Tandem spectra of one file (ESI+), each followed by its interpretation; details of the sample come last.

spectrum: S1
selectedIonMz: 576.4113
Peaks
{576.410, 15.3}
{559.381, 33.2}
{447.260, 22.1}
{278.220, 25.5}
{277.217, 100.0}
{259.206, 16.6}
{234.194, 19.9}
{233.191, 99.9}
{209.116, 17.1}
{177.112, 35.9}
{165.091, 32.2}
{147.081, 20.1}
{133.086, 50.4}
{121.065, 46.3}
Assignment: Tentatively Anapoe-X-114, CC(C)(C)CC(C)(C)c1ccc(OCCOCCOCCOCCOCCOCCOCCOCCO)cc1 (C30H54O9, [M+NH4]+). Eluted at 478 s.
Peak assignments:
- 121.065 C8H9O+
- 133.086 C6H13O3+
- 147.081 C10H11O+
- 165.091 C10H13O2+
- 209.116 C12H17O3+
- 233.191 C16H25O+
- 259.206 C18H27O+
- 277.217 C18H29O2+
- 447.260 C22H39O9+
- 559.381 C30H55O9+
- 576.410 precursor
Structure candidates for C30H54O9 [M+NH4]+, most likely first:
- 59% Anapoe-X-114, CC(C)(C)CC(C)(C)c1ccc(OCCOCCOCCOCCOCCOCCOCCOCCO)cc1
- 41% not listed

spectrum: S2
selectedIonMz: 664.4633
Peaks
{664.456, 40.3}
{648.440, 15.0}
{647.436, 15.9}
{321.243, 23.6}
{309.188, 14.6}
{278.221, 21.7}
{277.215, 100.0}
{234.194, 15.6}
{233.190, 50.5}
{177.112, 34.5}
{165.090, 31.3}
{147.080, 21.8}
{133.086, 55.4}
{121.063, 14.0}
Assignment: Tentatively Oxtoxynol-10, CC(C)(C)CC(C)(C)c1ccc(OCCOCCOCCOCCOCCOCCOCCOCCOCCOCCO)cc1 (C34H62O11, [M+NH4]+). Class: Benzene and substituted derivatives. Eluted at 476 s.
Peak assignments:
- 121.063 C8H9O+
- 133.086 C6H13O3+
- 147.080 C10H11O+
- 165.090 C10H13O2+
- 233.190 C16H25O+
- 277.215 C18H29O2+
- 309.188 C14H29O7+
- 321.243 C20H33O3+
- 647.436 C34H63O11+
- 664.456 precursor
Structure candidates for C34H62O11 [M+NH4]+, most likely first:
- 57% Oxtoxynol-10, CC(C)(C)CC(C)(C)c1ccc(OCCOCCOCCOCCOCCOCCOCCOCCOCCOCCO)cc1
- 10% CCCCCCCCc1ccc(OCCOCCOCCOCCOCCOCCOCCOCCOCCOCCO)cc1
- 4% CCCCCC(C)(C)c1ccc(OCCOCCOCCOCCOCCOCCOCCOCCOCCOCCO)cc1
- 29% not listed

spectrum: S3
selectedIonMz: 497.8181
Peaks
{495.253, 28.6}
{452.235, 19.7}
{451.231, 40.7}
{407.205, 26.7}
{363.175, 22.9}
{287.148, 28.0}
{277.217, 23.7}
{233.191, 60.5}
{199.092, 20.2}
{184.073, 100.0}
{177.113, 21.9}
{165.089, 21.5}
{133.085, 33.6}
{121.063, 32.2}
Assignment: Not annotated. Eluted at 471 s.

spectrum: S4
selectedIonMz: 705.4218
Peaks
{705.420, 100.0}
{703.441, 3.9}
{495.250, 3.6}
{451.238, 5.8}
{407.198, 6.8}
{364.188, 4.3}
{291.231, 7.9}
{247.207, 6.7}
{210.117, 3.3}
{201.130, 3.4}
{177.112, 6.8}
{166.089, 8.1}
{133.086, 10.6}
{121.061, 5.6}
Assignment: Best ion formula, uncertain: C37H62NaO11+. This ion alone may not settle the call. Eluted at 488 s.
Peak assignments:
- 121.061 C6H10NaO+
- 247.207 C17H27O+
- 705.420 precursor

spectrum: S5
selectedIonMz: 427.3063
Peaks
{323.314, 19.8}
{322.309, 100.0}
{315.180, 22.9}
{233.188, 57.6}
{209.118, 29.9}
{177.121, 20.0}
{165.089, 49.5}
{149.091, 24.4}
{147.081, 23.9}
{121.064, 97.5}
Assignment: Best ion formula, uncertain: C24H43O6+. Eluted at 481 s.
Peak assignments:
- 121.064 C8H9O+
- 147.081 C10H11O+
- 165.089 C10H13O2+
- 209.118 C12H17O3+
- 233.188 C16H25O+
- 315.180 C16H27O6+
Structure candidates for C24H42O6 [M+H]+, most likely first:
- 46% CC(C)(C)CC(C)(C)c1ccc(OCCOCCOCCOCCOCCO)cc1
- 3% CCCCCC(C)(C)c1ccc(OCCOCCOCCOCCOCCO)cc1
- 51% not listed

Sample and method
Source given for the study: Homo sapiens
MS platform: maXis
Preparation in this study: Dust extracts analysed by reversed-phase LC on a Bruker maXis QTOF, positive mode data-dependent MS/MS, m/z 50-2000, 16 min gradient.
Sample metadata: health: no asthma; material: child mattress dust
Data set: Mattress Dust
